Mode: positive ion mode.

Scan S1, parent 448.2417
vs >60%: 72.0811 [C4H10N+],86.0966 [C5H12N+],129.1024 [C6H13N2O+]. s 25-60%: 159.1130 [C7H15N2O2+],187.1079 [C8H15N2O3+],226.1193 [C10H16N3O3+]. m 5-25%: 70.0656 [C4H8N+],84.0447 [C4H6NO+],84.0811 [C5H10N+],130.0864 [C6H12NO2+],147.1129 [C6H15N2O2+],157.0974 [C7H13N2O2+],244.1299 [C10H18N3O4+],325.1877.
Assignment: Best ion formula, uncertain: C18H34N5O8+. (p = 0.55). Retention 0.6 min.

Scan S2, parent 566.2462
vs >60%: 120.0810 [C8H10N+]. s 25-60%: 110.0713 [C5H8N3+],173.0923 [C7H13N2O3+],201.0874 [C8H13N2O4+],237.1354. m 5-25%: 84.0447 [C4H6NO+],84.0810 [C5H10N+],102.0552 [C4H8NO2+],129.1022 [C6H13N2O+],166.0616 [C7H8N3O2+],183.1129 [C9H15N2O2+],191.1180 [C11H15N2O+],219.1156,348.1545.
Assignment: Best ion formula, uncertain: C23H37N5NaO10+. Another ion of the same compound would help confirm this. (p = 0.56). Retention 2.0 min.

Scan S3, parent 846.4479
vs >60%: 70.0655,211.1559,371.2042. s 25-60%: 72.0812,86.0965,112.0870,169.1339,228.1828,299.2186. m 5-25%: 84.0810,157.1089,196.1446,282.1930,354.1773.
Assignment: Best ion formula, uncertain: C36H62N9O14+. What was isolated is the M+2 isotope of that ion. (p = 0.76). Retention 2.8 min.

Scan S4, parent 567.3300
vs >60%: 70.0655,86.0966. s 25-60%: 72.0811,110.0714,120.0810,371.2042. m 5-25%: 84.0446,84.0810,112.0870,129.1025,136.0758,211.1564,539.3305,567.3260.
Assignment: Fragments with one fitting formula: 136.0758 C8H10NO+, 129.1025 C6H13N2O+, 120.0810 C8H10N+, 112.0870 C5H10N3+, 110.0714 C5H8N3+, 86.0966 C5H12N+, 84.0810 C5H10N+, 84.0446 C4H6NO+, 72.0811 C4H10N+, 70.0655 C4H8N+. Retention 2.8 min.

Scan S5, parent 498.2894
vs >60%: 86.0965 [C5H12N+]. s 25-60%: 70.0655 [C4H8N+],72.0811 [C4H10N+],84.0445 [C4H6NO+],110.0714,120.0808 [C8H10N+],126.0220 [C2H8NO3S+],130.0497 [C5H8NO3+]. m 5-25%: 147.0765,209.1327 [C16H17+],227.1437 [C16H19O+],233.9429,337.2543 [C24H33O+],462.2700 [C26H40NO4S+ (2 H2O lost)].
Assignment: Best ion formula, uncertain: C26H44NO6S+. A better scan would help confirm this. (p = 0.70). Retention 4.2 min.

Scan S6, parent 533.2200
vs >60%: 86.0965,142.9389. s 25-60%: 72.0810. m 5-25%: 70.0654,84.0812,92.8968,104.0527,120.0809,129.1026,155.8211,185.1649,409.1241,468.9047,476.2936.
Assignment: Fragments with one fitting formula: 129.1026 C6H13N2O+, 120.0809 C8H10N+, 86.0965 C5H12N+, 84.0812 C5H10N+, 72.0810 C4H10N+, 70.0654 C4H8N+. Retention 4.4 min.

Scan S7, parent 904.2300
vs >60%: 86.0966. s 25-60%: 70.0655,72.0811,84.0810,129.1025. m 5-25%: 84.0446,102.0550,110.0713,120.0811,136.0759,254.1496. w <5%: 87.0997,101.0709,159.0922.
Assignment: Fragments with one fitting formula: 136.0759 C8H10NO+, 129.1025 C6H13N2O+, 120.0811 C8H10N+, 110.0713 C5H8N3+, 102.0550 C4H8NO2+, 86.0966 C5H12N+, 84.0810 C5H10N+, 84.0446 C4H6NO+, 72.0811 C4H10N+, 70.0655 C4H8N+. Retention 4.6 min.

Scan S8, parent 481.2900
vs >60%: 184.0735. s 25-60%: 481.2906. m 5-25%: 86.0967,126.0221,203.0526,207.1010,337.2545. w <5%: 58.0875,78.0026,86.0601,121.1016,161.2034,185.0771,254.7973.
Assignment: Fragments with one fitting formula: 86.0967 C5H12N+. Tentative formulas, best first: C25H41N2O7+ (score 0.22, explains 75%). Retention 5.4 min.

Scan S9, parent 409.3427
vs >60%: 84.0810 [C5H10N+],129.1024 [C6H13N2O+]. s 25-60%: 130.0866 [C6H12NO2+],147.1131 [C6H15N2O2+],238.2534 [C16H32N+],409.3431 [precursor]. m 5-25%: 67.0547 [C5H7+],81.0701 [C6H9+],243.2110,244.2143,256.2639 [C16H34NO+],392.2569. w <5%: 75.0266,135.1171 [C10H15+].
Assignment: Likely formula C24H44N2O3 ([M+H]+, ion C24H45N2O3+). Class: Carboxylic acids and derivatives. A better scan would help confirm this. (p = 0.91). Retention 5.7 min.

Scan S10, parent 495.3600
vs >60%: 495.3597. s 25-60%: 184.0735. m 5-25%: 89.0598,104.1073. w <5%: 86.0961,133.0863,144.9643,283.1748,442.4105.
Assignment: Fragments with one fitting formula: 133.0863 C6H13O3+, 104.1073 C5H14NO+, 89.0598 C4H9O2+, 86.0961 C5H12N+. Retention 7.8 min.

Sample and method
Organism: Mus musculus
Instrument: Q Exactive
Method: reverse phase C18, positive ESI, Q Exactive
Extract: methanol-water (1:1)
Material: colon
Data set: ABX 3D Mouse Plates 1-16
Repository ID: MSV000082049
